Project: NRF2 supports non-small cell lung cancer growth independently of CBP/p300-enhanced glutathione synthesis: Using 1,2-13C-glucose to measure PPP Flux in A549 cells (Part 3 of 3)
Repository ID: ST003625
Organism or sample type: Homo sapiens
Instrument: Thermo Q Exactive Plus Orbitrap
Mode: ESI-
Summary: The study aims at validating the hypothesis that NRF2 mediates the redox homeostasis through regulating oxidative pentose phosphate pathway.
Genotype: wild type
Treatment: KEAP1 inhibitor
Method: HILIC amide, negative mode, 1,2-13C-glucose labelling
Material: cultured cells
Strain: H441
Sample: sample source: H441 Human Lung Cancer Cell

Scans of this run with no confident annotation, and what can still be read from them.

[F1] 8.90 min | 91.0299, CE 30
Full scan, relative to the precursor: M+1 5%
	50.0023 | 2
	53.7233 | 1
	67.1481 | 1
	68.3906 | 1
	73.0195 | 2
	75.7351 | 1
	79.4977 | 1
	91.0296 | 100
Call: The ion is C5H3N2-. A better scan would help confirm this.

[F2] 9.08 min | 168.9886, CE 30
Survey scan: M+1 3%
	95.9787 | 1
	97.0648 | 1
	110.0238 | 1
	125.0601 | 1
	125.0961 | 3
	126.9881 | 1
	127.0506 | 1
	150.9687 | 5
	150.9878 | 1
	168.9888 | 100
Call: Likely inorganic or metal-containing ion. A better scan would help confirm this. (p = 0.78)

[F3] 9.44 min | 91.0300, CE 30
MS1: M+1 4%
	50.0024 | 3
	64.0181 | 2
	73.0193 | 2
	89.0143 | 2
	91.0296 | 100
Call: Tentative composition C5H3N2-. (p = 0.68).
Candidates for C5H4N2 [M-H]-, with the chance of each: Pyrrole-2-carbonitrile, N#Cc1ccc[nH]1: 0.26 | pent-2-enedinitrile, N#CC=CCC#N: 0.06 | 1H-pyrrole-3-carbonitrile, N#Cc1cc[nH]c1: 0.05 | something else: 0.63
Fragment ions: 91.0296: C5H3N2- (precursor) | 64.0181: C4H2N- (HCN lost) | 50.0024: C3N- (C2H3N lost)

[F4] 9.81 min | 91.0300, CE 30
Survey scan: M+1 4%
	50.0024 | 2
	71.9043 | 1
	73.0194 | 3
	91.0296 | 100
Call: The ion is C5H3N2-. A better scan would help confirm this.

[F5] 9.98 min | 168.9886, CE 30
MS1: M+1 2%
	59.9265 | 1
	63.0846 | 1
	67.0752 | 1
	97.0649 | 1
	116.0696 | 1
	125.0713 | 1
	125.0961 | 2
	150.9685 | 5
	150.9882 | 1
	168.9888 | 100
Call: Likely inorganic or metal-containing ion. A better scan would help confirm this. (p = 0.78)

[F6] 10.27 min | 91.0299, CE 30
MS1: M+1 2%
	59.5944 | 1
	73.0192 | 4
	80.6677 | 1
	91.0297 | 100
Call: Tentative composition C5H3N2-. A better scan would help confirm this.

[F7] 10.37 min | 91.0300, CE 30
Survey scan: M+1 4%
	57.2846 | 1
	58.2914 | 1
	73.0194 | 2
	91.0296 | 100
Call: Tentative composition C5H3N2-. A better scan would help confirm this.

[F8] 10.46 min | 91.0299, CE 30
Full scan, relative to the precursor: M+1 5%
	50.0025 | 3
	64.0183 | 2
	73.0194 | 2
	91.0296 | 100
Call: Ion C5H3N2-, likely [M-H]- of C5H4N2; structure open. A better scan would help confirm this. (p = 0.92).
Candidates for C5H4N2 [M-H]-, with the chance of each: Pyrrole-2-carbonitrile, N#Cc1ccc[nH]1: 0.31 | 1H-pyrrole-3-carbonitrile, N#Cc1cc[nH]c1: 0.05 | pent-2-enedinitrile, N#CC=CCC#N: 0.03 | something else: 0.61
Fragment ions: 91.0296: C5H3N2- (precursor) | 64.0183: C4H2N- (HCN lost) | 50.0025: C3N- (C2H3N lost)

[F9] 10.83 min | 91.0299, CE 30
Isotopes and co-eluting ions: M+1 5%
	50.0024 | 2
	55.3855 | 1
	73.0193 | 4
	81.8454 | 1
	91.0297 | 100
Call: The ion is C5H3N2-. A better scan would help confirm this.

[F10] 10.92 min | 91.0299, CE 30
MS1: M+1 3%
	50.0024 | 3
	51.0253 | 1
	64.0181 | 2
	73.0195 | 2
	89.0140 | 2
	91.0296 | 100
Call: Ion C5H3N2-, likely [M-H]- of C5H4N2; structure open. A better scan would help confirm this. (p = 0.88).
Candidates for C5H4N2 [M-H]-, with the chance of each: Pyrrole-2-carbonitrile, N#Cc1ccc[nH]1: 0.21 | 1H-pyrrole-3-carbonitrile, N#Cc1cc[nH]c1: 0.09 | something else: 0.70
Fragment ions: 91.0296: C5H3N2- (precursor) | 64.0181: C4H2N- (HCN lost) | 51.0253: C4H3- (CN2 lost) | 50.0024: C3N- (C2H3N lost)

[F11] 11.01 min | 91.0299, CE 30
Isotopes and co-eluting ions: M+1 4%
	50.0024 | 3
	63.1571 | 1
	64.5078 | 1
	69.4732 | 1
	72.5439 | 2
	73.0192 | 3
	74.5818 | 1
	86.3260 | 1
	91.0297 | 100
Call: The ion is C5H3N2-. A better scan would help confirm this.

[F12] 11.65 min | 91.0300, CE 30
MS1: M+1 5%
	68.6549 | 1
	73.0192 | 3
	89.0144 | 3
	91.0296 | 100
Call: Tentative composition C5H3N2-. A better scan would help confirm this.

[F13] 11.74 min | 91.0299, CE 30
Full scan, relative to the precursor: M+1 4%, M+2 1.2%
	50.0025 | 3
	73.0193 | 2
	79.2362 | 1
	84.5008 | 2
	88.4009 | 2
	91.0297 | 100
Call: Tentative composition C5H3N2-. A better scan would help confirm this.

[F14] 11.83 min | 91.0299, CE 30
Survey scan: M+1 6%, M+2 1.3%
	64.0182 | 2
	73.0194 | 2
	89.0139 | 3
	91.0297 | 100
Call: Tentative composition C5H3N2-.

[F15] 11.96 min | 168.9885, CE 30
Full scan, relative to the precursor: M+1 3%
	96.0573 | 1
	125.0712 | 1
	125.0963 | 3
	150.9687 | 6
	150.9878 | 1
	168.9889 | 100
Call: Likely inorganic or metal-containing ion. A better scan would help confirm this. (p = 0.78)

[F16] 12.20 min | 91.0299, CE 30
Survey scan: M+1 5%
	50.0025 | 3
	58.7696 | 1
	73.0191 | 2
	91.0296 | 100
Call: Tentative composition C5H3N2-. A better scan would help confirm this.

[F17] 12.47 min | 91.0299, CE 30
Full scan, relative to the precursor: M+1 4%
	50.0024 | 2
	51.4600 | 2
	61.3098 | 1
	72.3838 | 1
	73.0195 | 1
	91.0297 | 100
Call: The ion is C5H3N2-. A better scan would help confirm this.

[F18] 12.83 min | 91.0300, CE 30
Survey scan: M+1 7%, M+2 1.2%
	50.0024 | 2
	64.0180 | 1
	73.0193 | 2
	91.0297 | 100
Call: Ion C5H3N2-, likely [M-H]- of C5H4N2; structure open. A better scan would help confirm this. (p = 0.92).
Candidates for C5H4N2 [M-H]-, with the chance of each: Pyrrole-2-carbonitrile, N#Cc1ccc[nH]1: 0.31 | 1H-pyrrole-3-carbonitrile, N#Cc1cc[nH]c1: 0.05 | pent-2-enedinitrile, N#CC=CCC#N: 0.03 | something else: 0.61
Fragment ions: 91.0297: C5H3N2- (precursor) | 64.0180: C4H2N- (HCN lost) | 50.0024: C3N- (C2H3N lost)

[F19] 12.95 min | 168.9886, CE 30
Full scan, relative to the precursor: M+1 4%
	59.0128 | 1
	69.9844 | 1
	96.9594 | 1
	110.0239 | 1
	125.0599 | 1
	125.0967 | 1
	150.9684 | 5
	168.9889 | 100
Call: Likely inorganic or metal-containing ion. (p = 0.80)
